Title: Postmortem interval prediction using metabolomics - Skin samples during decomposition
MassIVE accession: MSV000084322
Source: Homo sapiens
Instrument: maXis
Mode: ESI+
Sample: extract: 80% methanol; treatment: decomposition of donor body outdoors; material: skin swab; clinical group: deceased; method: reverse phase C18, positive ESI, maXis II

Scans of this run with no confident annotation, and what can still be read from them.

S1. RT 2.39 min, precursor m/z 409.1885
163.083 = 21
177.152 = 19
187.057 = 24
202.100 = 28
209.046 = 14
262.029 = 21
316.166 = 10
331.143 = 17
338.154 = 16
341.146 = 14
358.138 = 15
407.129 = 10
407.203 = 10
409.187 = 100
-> Losses from the precursor: C6H6 to 331.143. Candidate ion formulas, none certain: C19H29N4O4S+ (score 0.14, explains 85%).

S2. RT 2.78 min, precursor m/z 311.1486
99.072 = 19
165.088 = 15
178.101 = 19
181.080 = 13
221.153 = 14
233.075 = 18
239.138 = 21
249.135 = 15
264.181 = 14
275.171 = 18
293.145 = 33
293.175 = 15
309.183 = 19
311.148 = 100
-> Losses from the precursor: HCl to 275.171.

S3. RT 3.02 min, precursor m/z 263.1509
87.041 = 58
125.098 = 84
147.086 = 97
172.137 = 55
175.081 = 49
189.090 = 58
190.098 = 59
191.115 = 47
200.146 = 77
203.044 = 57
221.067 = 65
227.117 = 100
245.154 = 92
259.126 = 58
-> Tentative composition C12H23O6+. A better scan would help confirm this. Much of the strong signal is not assigned to this ion.

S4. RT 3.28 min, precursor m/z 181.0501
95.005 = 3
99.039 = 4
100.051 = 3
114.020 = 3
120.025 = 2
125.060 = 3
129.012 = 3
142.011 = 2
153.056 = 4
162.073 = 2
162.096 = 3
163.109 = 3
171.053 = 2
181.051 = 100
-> Tentative composition C9H9O4+. Possibly formed in the source.

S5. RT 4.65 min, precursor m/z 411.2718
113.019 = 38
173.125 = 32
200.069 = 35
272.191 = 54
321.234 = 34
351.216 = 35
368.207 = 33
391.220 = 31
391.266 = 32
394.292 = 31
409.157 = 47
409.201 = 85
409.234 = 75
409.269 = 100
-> Losses from the precursor: HF to 391.266.

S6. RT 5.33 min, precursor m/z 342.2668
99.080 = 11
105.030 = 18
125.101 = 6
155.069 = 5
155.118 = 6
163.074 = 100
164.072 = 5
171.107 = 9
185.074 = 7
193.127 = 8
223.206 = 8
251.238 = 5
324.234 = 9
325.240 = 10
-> Tentative composition C19H36NO4+. A better scan would help confirm this. Confidence 0.73.
Assigned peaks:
  m/z 325.240 C19H33O4+ (loss of NH3)
  m/z 251.238 C17H31O+ (loss of C2H5NO3)
  m/z 223.206 C15H27O+
  m/z 164.072 C9H10NO2+
  m/z 163.074 C10H11O2+
  m/z 155.069 C8H11O3+
  m/z 99.080 C6H11O+

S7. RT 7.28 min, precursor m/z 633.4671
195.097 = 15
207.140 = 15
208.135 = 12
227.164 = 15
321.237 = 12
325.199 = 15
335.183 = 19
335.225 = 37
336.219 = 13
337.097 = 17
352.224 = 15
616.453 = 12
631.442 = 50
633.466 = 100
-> Tentative composition C36H66NaO7+. The call may need more than this one scan.

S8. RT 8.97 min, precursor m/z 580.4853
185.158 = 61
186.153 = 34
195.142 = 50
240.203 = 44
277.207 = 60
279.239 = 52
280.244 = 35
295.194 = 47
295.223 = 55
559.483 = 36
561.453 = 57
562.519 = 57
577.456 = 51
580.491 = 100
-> Tentative composition C35H66NO5+. A better scan would help confirm this. Much of the strong signal is not assigned to this ion.
